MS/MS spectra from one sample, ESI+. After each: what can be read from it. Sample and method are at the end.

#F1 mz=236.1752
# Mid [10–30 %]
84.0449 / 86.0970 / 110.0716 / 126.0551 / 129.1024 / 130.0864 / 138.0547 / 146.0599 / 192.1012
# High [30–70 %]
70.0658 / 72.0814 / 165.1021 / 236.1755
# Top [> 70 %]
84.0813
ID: Tentative formulas, best first: C13H22N3O+ (67% of fragment height). If right, neutral C13H21N3O, [M+H]+. Assuming C13H22N3O+: main product ions: 165.1021 C9H13N2O+, 129.1024 C6H13N2O+, 110.0716 C5H8N3+, 86.0970 C5H12N+, 84.0813 C5H10N+, 84.0449 C4H6NO+, 72.0814 C4H10N+, 70.0658 C4H8N+. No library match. tR 0.3 min.

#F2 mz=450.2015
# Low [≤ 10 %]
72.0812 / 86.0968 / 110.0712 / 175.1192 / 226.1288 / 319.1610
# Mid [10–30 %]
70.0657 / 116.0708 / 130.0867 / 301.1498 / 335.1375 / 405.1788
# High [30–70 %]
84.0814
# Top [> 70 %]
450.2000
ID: Low-mass fragments fit 130.0867 C6H12NO2+, 116.0708 C5H10NO2+, 110.0712 C5H8N3+, 86.0968 C5H12N+, 84.0814 C5H10N+, 72.0812 C4H10N+, 70.0657 C4H8N+. No confident formula. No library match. tR 0.4 min.

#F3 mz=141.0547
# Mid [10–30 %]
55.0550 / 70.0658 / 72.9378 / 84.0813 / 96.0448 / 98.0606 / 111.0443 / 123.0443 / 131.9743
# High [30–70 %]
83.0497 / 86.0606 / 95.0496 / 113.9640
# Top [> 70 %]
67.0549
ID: Mass differences fit CH2O to 111.0443, CH2O2 to 95.0496, C2H2O3 to 67.0549, C3H2O3 to 55.0550. Low-mass fragments fit 123.0443 C7H7O2+, 111.0443 C6H7O2+, 96.0448 C5H6NO+, 95.0496 C6H7O+, 83.0497 C5H7O+, 67.0549 C5H7+. No confident formula. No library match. tR 0.4 min.

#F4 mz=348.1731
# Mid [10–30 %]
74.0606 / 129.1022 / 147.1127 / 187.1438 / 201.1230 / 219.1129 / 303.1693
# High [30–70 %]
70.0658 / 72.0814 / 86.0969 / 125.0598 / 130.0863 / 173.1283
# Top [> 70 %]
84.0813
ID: Low-mass fragments fit 147.1127 C6H15N2O2+, 130.0863 C6H12NO2+, 129.1022 C6H13N2O+, 125.0598 C7H9O2+, 86.0969 C5H12N+, 84.0813 C5H10N+, 74.0606 C3H8NO+, 72.0814 C4H10N+, 70.0658 C4H8N+. Tentative formulas, best first: C18H26N3O2S+ (88% of fragment height). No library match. tR 0.5 min.

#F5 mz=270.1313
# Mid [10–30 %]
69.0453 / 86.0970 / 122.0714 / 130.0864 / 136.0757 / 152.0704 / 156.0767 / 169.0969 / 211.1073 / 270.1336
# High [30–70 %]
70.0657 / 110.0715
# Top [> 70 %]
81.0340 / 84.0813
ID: Ion formula probably C11H21NNaO5+. This ion alone may not settle the call. Confidence 0.81. tR 0.5 min.
Peaks: 70.0657 = C4H8N+; 81.0340 = C5H5O+; 84.0813 = C5H10N+; 86.0970 = C5H12N+; 130.0864 = C6H12NO2+; 136.0757 = C8H10NO+; 152.0704 = C8H10NO2+; 270.1336 = C11H21NNaO5+ (precursor)

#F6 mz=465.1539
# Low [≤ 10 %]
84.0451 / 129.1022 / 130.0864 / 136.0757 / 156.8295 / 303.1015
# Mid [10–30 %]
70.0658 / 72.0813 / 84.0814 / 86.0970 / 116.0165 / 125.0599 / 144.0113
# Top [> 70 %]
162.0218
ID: Low-mass fragments fit 136.0757 C8H10NO+, 130.0864 C6H12NO2+, 129.1022 C6H13N2O+, 125.0599 C7H9O2+, 86.0970 C5H12N+, 84.0814 C5H10N+, 84.0451 C4H6NO+, 72.0813 C4H10N+, 70.0658 C4H8N+. Tentative formulas, best first: C19H25N6O6S+ (92% of fragment height). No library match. tR 0.7 min.

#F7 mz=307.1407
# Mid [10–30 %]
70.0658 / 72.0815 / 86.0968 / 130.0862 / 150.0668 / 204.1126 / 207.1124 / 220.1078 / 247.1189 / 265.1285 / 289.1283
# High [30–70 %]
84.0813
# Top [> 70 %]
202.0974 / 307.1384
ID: Low-mass fragments fit 130.0862 C6H12NO2+, 86.0968 C5H12N+, 84.0813 C5H10N+, 72.0815 C4H10N+, 70.0658 C4H8N+. Tentative formulas, best first: C14H19N4O4+ (84% of fragment height). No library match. tR 0.7 min.

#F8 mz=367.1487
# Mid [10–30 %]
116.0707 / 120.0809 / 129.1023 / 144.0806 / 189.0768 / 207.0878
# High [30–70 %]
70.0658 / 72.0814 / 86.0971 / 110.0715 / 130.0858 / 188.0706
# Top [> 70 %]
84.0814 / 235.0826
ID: Ion formula probably C17H23N2O7+. This spectrum alone may not be enough to confirm it. Confidence 0.52. tR 0.8 min.
Peaks: 70.0658 = C4H8N+; 72.0814 = C4H10N+; 84.0814 = C5H10N+; 86.0971 = C5H12N+; 116.0707 = C5H10NO2+; 120.0809 = C8H10N+; 129.1023 = C6H13N2O+; 130.0858 = C6H12NO2+; 144.0806 = C10H10N+; 188.0706 = C11H10NO2+; 235.0826 = C9H15O7+

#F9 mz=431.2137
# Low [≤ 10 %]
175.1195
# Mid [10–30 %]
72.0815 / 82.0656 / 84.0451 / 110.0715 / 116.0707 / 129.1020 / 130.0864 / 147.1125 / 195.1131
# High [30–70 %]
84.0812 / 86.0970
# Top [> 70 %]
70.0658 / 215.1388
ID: Low-mass fragments fit 147.1125 C6H15N2O2+, 130.0864 C6H12NO2+, 116.0707 C5H10NO2+, 110.0715 C5H8N3+, 86.0970 C5H12N+, 84.0812 C5H10N+, 84.0451 C4H6NO+, 82.0656 C5H8N+, 72.0815 C4H10N+, 70.0658 C4H8N+. Tentative formulas, best first: C18H31N4O8+ (90% of fragment height). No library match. tR 0.8 min.

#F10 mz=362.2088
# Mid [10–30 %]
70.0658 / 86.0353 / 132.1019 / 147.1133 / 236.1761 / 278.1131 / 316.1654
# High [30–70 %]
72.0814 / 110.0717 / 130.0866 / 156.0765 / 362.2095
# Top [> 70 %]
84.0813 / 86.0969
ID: Low-mass fragments fit 156.0765 C6H10N3O2+, 147.1133 C6H15N2O2+, 132.1019 C6H14NO2+, 130.0866 C6H12NO2+, 110.0717 C5H8N3+, 86.0969 C5H12N+, 84.0813 C5H10N+, 72.0814 C4H10N+, 70.0658 C4H8N+. No confident formula. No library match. tR 0.8 min.

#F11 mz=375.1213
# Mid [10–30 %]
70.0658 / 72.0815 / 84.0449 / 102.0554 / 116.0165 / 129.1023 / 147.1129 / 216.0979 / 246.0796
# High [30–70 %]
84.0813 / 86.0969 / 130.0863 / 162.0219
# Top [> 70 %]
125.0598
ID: Mass differences fit C5H7NO3 to 246.0796. Low-mass fragments fit 147.1129 C6H15N2O2+, 130.0863 C6H12NO2+, 129.1023 C6H13N2O+, 125.0598 C7H9O2+, 102.0554 C4H8NO2+, 86.0969 C5H12N+, 84.0813 C5H10N+, 84.0449 C4H6NO+, 72.0815 C4H10N+, 70.0658 C4H8N+. Tentative formulas, best first: C15H23N2O7S+ (93% of fragment height). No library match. tR 0.8 min.

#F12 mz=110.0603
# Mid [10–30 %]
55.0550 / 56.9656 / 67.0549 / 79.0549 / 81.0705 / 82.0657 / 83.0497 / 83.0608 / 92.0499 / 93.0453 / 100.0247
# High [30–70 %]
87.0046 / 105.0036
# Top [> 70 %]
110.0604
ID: Ion formula probably C6H8NO+. Possibly formed in the source. tR 0.9 min.

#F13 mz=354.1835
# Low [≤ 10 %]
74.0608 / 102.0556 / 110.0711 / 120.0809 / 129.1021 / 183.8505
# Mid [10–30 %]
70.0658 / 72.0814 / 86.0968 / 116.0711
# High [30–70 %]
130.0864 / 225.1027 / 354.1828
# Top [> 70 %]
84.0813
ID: Tentative formulas, best first: C17H28N3O3S+ (78% of fragment height). If right, neutral C17H27N3O3S, [M+H]+. Assuming C17H28N3O3S+: fragment formulas: 225.1027 C14H13N2O+, 130.0864 C6H12NO2+, 129.1021 C6H13N2O+, 120.0809 C8H10N+, 116.0711 C5H10NO2+, 110.0711 C5H8N3+, 102.0556 C4H8NO2+, 86.0968 C5H12N+, 84.0813 C5H10N+, 74.0608 C3H8NO+, 72.0814 C4H10N+, 70.0658 C4H8N+. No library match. tR 0.9 min.

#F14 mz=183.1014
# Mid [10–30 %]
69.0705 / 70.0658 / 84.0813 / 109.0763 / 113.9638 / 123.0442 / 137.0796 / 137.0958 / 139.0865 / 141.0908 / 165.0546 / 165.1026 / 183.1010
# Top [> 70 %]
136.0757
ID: Mass differences fit C2H2O to 141.0908, CH2O2 to 137.0958. Low-mass fragments fit 139.0865 C7H11N2O+, 136.0757 C8H10NO+, 123.0442 C7H7O2+, 109.0763 C6H9N2+, 69.0705 C5H9+. No confident formula. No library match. tR 0.9 min.

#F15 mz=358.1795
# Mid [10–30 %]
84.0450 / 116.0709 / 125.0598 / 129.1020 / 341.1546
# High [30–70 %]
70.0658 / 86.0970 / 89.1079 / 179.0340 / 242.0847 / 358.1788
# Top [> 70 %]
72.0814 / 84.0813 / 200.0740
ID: Ion formula probably C16H28N3O4S+. Confidence 0.52. tR 1.1 min.
Peaks: 70.0658 = C4H8N+; 72.0814 = C4H10N+; 84.0450 = C4H6NO+; 84.0813 = C5H10N+; 86.0970 = C5H12N+; 89.1079 = C4H13N2+; 116.0709 = C5H10NO2+; 125.0598 = C7H9O2+; 129.1020 = C6H13N2O+; 179.0340 = C9H7O4+; 200.0740 = C9H14NO2S+; 242.0847 = C11H16NO3S+; 341.1546 = C16H25N2O4S+ loss of NH3; 358.1788 = C16H28N3O4S+ (precursor)

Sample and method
Sample origin: Rattus norvegicus
Mass spectrometer: Q Exactive
Study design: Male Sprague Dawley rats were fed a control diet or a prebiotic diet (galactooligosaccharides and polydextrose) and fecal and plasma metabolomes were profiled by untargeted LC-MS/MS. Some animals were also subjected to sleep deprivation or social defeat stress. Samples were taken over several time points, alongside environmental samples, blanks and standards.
This injection: material: feces; extract: methanol-water methanol-water (1:1); latitude and longitude as deposited: 42.06 N, 87.67 W; treatment: control diet; method: C18 reverse phase, positive mode, Q Exactive; strain: Sprague Dawley; time: time point 1
Dataset: ONR Primary - Stool and Plasma
Keywords: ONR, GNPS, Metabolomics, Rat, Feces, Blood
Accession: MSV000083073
